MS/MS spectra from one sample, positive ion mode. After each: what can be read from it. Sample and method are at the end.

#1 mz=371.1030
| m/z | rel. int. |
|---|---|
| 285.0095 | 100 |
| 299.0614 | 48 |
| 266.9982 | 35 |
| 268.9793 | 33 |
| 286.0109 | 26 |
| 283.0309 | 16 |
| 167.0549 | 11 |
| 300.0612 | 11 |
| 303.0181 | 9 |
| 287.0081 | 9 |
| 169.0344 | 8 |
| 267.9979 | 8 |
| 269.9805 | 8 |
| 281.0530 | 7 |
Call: Reads as siloxane background ion. (p = 0.95). Retention time: 705 s.

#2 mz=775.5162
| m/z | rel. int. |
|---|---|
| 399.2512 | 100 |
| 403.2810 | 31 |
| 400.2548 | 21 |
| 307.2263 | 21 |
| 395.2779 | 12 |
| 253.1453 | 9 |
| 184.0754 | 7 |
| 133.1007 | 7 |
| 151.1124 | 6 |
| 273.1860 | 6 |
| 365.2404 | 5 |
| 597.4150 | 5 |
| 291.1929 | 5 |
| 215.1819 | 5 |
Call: Fragments with one fitting formula: 151.1124 C10H15O+, 133.1007 C10H13+. Retention time: 674 s.

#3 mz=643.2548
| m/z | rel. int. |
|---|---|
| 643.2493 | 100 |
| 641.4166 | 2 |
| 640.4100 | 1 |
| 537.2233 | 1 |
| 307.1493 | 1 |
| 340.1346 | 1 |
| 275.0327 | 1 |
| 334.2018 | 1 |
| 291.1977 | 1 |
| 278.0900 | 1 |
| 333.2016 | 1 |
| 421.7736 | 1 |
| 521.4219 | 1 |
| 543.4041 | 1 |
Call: No confident match or formula. Retention time: 697 s.

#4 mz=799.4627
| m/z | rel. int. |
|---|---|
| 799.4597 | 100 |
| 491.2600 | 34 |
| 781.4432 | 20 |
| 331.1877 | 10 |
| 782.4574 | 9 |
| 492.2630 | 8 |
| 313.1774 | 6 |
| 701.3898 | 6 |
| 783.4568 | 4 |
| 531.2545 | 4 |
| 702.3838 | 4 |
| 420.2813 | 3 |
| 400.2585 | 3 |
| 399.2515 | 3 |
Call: Ion C43H68NaO12+, likely [M+Na]+ of C43H68O12; structure open. This scan alone may not settle the call. (p = 0.86). Retention time: 673 s.
Annotated peaks: 313.1774 = C18H26NaO3+ | 331.1877 = C18H28NaO4+ | 400.2585 = C23H37NaO4+• | 420.2813 = C32H36+• | 491.2600 = C25H40NaO8+ | 531.2545 = C27H40NaO9+ | 782.4574 = C43H67NaO11+• | 799.4597 = precursor

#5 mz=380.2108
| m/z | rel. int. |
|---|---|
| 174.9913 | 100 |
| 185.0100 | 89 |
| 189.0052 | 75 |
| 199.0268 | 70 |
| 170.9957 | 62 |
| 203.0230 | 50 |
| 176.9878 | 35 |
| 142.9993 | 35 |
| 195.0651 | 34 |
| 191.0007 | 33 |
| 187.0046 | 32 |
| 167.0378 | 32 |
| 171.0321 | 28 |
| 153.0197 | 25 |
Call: Reads as metal adduct ion. (p = 0.60). Retention time: 712 s.

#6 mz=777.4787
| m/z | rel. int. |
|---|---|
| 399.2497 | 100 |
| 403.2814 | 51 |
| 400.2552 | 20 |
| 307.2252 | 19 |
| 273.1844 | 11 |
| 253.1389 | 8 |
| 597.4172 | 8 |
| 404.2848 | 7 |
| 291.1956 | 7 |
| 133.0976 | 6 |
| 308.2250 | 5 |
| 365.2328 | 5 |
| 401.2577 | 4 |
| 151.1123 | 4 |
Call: Best ion formula, uncertain: C43H69O12+. Another ion of the same compound would help confirm this. Retention time: 674 s.

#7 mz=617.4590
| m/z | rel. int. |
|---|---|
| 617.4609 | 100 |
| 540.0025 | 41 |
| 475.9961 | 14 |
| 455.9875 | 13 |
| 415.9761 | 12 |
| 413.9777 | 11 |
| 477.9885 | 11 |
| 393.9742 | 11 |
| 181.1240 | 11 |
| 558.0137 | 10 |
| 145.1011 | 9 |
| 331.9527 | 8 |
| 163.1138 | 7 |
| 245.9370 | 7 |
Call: Fragments with one fitting formula: 145.1011 C11H13+. Retention time: 745 s.

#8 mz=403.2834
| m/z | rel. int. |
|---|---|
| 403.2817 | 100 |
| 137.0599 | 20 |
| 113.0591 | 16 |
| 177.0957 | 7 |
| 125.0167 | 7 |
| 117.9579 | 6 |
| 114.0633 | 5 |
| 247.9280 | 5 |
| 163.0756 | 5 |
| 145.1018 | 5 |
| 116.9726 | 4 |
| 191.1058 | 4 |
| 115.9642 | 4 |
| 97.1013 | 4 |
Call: Fragments with one fitting formula: 145.1018 C11H13+, 97.1013 C7H13+. Retention time: 692 s.

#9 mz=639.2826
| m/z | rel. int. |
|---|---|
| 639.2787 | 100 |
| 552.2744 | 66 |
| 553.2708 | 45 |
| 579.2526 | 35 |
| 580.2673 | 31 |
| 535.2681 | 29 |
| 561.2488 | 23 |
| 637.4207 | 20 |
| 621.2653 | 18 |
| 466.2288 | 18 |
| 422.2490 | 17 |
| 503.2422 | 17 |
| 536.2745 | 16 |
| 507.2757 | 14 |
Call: Best ion formula, uncertain: C36H39N4O7+. (p = 0.55). Retention time: 738 s.
Annotated peaks: 422.2490 = C30H32NO+ | 466.2288 = C33H28N3+ | 552.2744 = C35H38NO5+ (CHN3O2 lost) | 553.2708 = C34H37N2O5+ (C2H2N2O2 lost) | 561.2488 = C34H33N4O4+ (C2H6O3 lost) | 639.2787 = precursor

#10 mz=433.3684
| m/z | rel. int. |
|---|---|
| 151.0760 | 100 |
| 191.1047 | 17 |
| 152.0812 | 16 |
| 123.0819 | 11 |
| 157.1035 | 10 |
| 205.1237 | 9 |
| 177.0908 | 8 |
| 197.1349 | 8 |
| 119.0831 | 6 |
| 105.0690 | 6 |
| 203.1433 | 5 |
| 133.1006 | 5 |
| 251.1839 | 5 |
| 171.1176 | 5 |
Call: Best ion formula, uncertain: C28H49O3+. Likely class: Prenol lipids. (p = 0.57). Retention time: 754 s.
Annotated peaks: 133.1006 = C10H13+ | 151.0760 = C9H11O2+ | 171.1176 = C13H15+ | 177.0908 = C11H13O2+ | 203.1433 = C14H19O+

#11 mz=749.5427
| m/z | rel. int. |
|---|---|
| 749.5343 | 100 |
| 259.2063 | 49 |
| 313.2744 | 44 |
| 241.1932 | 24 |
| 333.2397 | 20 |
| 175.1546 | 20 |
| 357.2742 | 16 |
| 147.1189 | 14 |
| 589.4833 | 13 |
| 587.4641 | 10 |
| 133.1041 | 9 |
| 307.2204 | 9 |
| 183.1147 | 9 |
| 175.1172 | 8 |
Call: Unknown. Retention time: 736 s.

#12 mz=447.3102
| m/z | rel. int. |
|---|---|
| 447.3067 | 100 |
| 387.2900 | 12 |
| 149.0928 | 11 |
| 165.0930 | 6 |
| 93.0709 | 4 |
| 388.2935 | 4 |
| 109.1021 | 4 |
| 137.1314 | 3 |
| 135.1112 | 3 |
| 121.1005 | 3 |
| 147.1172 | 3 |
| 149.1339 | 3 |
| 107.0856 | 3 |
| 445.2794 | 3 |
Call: Fragments with one fitting formula: 147.1172 C11H15+, 121.1005 C9H13+, 109.1021 C8H13+, 107.0856 C8H11+. Retention time: 713 s.

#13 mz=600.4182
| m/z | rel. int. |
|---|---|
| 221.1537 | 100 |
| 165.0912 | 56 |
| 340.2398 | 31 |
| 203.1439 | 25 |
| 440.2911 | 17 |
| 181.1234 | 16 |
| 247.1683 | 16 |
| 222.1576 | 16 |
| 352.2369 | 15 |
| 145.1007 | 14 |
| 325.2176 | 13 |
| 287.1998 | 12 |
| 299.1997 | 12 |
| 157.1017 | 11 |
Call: Fragments with one fitting formula: 157.1017 C12H13+, 145.1007 C11H13+. Retention time: 732 s.

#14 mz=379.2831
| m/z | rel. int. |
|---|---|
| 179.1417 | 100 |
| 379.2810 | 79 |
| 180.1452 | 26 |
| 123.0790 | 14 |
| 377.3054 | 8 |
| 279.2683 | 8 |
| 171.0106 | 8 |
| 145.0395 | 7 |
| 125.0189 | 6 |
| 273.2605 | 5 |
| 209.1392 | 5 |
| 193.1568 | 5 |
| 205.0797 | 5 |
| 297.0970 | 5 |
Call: No confident match or formula. Retention time: 707 s.

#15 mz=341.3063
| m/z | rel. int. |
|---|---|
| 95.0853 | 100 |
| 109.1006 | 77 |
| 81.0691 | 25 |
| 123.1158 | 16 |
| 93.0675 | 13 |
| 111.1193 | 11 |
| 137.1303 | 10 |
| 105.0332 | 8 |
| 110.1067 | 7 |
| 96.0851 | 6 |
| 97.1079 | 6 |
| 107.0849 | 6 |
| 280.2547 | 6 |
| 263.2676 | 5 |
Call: Ion formula C21H41O3+; adduct and structure open. This scan alone may not settle the call. (p = 0.97). Retention time: 690 s.
Annotated peaks: 81.0691 = C6H9+ | 95.0853 = C7H11+ | 107.0849 = C8H11+ | 109.1006 = C8H13+

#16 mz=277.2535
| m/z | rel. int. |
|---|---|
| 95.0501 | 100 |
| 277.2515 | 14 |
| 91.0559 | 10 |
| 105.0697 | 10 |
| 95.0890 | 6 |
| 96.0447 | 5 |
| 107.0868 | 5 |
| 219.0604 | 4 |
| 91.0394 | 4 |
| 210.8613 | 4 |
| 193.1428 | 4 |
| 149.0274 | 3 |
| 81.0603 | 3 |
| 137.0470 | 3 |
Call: Ion C19H33O+, likely [M+H]+ of C19H32O; structure open. This scan alone may not settle the call. (p = 0.90). Retention time: 671 s.
Possible structures for C19H32O [M+H]+ (probability): 3-tridecylphenol, CCCCCCCCCCCCCc1cccc(O)c1: 34% | 2-[(E)-pentadec-1-enyl]furan, CCCCCCCCCCCCCC=Cc1ccco1: 9% | something else: 57%
Annotated peaks: 95.0501 = C6H7O+ | 105.0697 = C8H9+ | 277.2515 = precursor

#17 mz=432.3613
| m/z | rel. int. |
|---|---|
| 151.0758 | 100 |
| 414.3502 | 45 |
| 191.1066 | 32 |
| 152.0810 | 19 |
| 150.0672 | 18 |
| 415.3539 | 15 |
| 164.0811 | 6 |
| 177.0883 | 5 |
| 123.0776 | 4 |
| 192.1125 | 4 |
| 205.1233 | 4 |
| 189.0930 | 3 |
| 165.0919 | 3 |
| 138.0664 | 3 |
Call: Mass differences fit H2O to 414.3502. Candidate ion formulas, none certain: C26H46N3O2+, score 0.66. If right, neutral C26H45N3O2, [M+H]+. Assuming C26H46N3O2+: assigned ions: 414.3502 C26H44N3O+, 191.1066 C12H15O2+, 164.0811 C8H10N3O+, 151.0758 C9H11O2+, 150.0672 C7H8N3O+. Retention time: 738 s.

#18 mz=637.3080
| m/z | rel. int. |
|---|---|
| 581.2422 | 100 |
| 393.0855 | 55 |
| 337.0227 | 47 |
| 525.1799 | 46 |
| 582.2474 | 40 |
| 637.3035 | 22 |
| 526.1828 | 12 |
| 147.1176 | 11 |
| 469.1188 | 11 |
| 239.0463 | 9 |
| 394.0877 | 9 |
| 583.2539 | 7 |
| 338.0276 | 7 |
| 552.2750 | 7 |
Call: Best ion formula, uncertain: C33H51O8P2+. (p = 0.58). Retention time: 684 s.
Possible structures for C33H50O8P2 [M+H]+ (probability): CC(C)(C)c1ccc(OP2(=O)OCC3(CO2)COP(=O)(Oc2ccc(C(C)(C)C)cc2C(C)(C)C)OC3)c(C(C)(C)C)c1: 47% | something else: 53%
Annotated peaks: 147.1176 = C11H15+ | 239.0463 = C11H12O4P+ | 337.0227 = C11H15O8P2+ | 393.0855 = C15H23O8P2+ | 469.1188 = C21H27O8P2+ | 525.1799 = C25H35O8P2+ | 581.2422 = C29H43O8P2+ (C4H8 lost) | 637.3035 = precursor

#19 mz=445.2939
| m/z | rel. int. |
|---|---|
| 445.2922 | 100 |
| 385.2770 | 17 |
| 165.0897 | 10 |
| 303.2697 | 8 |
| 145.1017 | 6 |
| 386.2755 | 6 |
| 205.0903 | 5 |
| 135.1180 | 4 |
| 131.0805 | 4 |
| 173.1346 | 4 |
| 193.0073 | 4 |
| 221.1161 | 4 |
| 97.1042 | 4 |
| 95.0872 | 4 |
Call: Best ion formula, uncertain: C25H42NaO5+. This scan alone may not settle the call. Retention time: 743 s.

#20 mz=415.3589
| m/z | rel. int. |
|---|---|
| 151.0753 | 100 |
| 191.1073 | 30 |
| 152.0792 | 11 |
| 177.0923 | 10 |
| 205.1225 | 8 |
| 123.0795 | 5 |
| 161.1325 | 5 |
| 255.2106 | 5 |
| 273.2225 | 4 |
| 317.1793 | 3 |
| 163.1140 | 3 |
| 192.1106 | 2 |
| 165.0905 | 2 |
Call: Best ion formula, uncertain: C28H47O2+. Likely class: Prenol lipids. (p = 0.87). Retention time: 736 s.
Possible structures for C28H46O2 [M+H]+ (probability): CC(C)=CCCC(C)CCCC(C)CCCC1(C)CCc2cc(O)c(C)c(C)c2O1: 24% | CC(C)=CCCC(C)CCCC(C)CCCC1(C)CCc2c(C)c(O)cc(C)c2O1: 13% | something else: 63%
Annotated peaks: 151.0753 = C9H11O2+ | 161.1325 = C12H17+ | 191.1073 = C12H15O2+ | 205.1225 = C13H17O2+ | 255.2106 = C19H27+ | 273.2225 = C19H29O+

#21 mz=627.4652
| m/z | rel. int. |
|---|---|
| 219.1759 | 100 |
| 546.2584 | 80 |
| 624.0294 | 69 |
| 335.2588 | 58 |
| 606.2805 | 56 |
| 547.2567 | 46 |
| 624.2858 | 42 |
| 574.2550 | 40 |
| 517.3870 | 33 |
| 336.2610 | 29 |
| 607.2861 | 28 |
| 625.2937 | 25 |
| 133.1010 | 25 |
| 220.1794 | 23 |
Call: Fragments with one fitting formula: 133.1010 C10H13+. Retention time: 749 s.

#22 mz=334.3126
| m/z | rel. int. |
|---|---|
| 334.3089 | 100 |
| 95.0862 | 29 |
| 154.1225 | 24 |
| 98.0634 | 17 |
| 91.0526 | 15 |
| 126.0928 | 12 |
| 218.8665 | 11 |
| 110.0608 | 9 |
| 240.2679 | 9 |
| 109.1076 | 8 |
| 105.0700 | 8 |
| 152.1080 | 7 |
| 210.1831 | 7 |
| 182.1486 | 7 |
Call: Best ion formula, uncertain: C22H40NO+. Retention time: 722 s.

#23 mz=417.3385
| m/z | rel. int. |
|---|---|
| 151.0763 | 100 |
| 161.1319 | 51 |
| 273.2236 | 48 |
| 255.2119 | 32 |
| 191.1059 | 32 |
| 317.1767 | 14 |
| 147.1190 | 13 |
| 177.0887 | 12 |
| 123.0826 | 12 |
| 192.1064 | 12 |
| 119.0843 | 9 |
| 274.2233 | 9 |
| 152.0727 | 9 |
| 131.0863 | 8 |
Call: [M+H]+ of C27H44O3; a weak lead is Tigogenin, CC1CCC2(OC1)OC1CC3C4CCC5CC(O)CCC5(C)C4CCC3(C)C1C2C or something close to it. This scan alone may not settle the call. (p = 0.65). Retention time: 735 s.
Possible structures for C27H44O3 [M+H]+ (probability): Tigogenin, CC1CCC2(OC1)OC1CC3C4CCC5CC(O)CCC5(C)C4CCC3(C)C1C2C: 31% | CC1CCC2(OC1)OC1CC3C4CCC5CCC(O)CC5(C)C4CCC3(C)C1C2C: 14% | CC1=C(CCC(C)CO)OC2CC3C4CCC5CC(O)CCC5(C)C4CCC3(C)C12: 8% | CC1CCC2(OC1)OC1CC3C4CCC5CCCCC5(C)C4CC(O)C3(C)C1C2C: 6% | CC1COC2(CC3C(CC4C5CCC6CC(O)CCC6(C)C5CCC34C)O2)C(C)C1: 4% | something else: 37%
Annotated peaks: 131.0863 = C10H11+ | 151.0763 = C9H11O2+ | 161.1319 = C12H17+ | 191.1059 = C12H15O2+ | 255.2119 = C19H27+

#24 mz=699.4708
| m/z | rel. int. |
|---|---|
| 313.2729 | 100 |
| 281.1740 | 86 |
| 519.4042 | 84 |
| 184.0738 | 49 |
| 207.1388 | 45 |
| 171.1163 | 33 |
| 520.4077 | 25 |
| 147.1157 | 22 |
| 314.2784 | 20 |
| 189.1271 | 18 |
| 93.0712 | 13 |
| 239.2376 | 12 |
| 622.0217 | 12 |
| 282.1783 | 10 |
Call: Mass differences fit C6H12O6 to 519.4042. Fragments with one fitting formula: 171.1163 C13H15+. Retention time: 730 s.

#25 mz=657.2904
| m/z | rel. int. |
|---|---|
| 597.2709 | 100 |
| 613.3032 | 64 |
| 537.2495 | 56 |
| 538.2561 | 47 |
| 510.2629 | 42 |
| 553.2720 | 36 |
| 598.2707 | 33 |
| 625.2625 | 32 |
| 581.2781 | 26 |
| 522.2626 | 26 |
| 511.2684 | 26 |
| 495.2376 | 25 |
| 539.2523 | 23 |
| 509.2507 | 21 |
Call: Mass differences fit CH4O to 625.2625, C6H10O5 to 495.2376. Retention time: 734 s.

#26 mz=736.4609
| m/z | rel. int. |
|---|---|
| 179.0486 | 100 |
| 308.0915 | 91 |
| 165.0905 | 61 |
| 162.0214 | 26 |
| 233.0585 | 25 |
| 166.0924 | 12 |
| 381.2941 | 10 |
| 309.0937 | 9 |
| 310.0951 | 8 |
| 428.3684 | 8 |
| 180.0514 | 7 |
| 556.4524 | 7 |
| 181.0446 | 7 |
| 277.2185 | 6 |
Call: Ion C39H66N3O8S+, likely [M+H]+ of C39H65N3O8S; structure open. (p = 0.87). Retention time: 680 s.
Annotated peaks: 165.0905 = C10H13O2+ | 381.2941 = C22H41N2OS+ | 428.3684 = C24H50N3OS+

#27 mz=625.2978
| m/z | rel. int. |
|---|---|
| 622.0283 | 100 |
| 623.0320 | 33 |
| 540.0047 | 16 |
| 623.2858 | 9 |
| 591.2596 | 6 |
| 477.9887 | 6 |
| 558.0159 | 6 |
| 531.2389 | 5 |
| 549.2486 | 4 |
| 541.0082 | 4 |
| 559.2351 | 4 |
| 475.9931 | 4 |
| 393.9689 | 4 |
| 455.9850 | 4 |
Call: Best ion formula, uncertain: C29H42N6NaO8+. This spectrum alone may not be enough to confirm it. Some main peaks are unassigned, so the spectrum may be mixed. Retention time: 687 s.

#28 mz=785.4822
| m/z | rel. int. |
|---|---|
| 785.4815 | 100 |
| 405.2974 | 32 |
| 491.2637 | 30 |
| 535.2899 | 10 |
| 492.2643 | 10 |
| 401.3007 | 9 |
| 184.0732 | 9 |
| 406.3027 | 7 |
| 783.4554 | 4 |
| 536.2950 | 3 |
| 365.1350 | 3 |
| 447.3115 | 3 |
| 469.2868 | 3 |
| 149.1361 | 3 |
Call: Best ion formula, uncertain: C43H70NaO11+. Another ion of the same compound would help confirm this. (p = 0.69). Retention time: 719 s.
Annotated peaks: 184.0732 = C9H12O4+• | 365.1350 = C20H22NaO5+ | 405.2974 = C23H42NaO4+ | 447.3115 = C27H43O5+ | 785.4815 = precursor

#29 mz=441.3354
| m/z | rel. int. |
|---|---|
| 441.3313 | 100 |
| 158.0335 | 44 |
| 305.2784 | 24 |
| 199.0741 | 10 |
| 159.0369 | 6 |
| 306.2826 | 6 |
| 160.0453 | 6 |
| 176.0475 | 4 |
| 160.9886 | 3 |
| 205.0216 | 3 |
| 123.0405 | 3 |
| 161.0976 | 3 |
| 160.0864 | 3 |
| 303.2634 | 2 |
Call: Fragments with one fitting formula: 160.0864 C9H10N3+. Retention time: 695 s.

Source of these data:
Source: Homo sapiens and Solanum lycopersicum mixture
Mass spectrometer: maXis
Preparation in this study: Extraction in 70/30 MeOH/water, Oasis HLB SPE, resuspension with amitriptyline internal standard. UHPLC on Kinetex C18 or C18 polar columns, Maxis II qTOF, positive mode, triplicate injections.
Serum percent: 0
Material: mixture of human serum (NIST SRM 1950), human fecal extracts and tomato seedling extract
Extract: 70/30 methanol/water, SPE Oasis HLB
Data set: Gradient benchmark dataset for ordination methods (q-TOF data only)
